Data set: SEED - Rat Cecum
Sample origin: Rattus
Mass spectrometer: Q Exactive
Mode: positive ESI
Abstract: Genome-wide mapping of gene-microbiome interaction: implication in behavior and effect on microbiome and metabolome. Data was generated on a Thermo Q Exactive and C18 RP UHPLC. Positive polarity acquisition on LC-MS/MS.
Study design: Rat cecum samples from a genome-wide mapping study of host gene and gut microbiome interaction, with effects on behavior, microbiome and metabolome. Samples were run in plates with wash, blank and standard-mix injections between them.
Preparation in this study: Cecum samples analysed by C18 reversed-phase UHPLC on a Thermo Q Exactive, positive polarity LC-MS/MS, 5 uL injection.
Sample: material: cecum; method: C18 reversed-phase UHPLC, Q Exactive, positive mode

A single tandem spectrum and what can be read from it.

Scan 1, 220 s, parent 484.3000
<p m="53.8979" h="0.055"/>;<p m="110.0713" h="0.486"/> C5H8N3+;<p m="156.0767" h="0.657"/> C6H10N3O2+;<p m="234.0971" h="0.083"/> C9H16NO6+;<p m="359.1974" h="0.092"/>;<p m="484.3014" h="1.000"/> C24H42N3O7+ precursor
Identity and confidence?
C24H42N3O7+; most likely C24H41N3O7 as [M+H]+. No structure assigned. Class: Carboxylic acids and derivatives. A better scan would help confirm this.
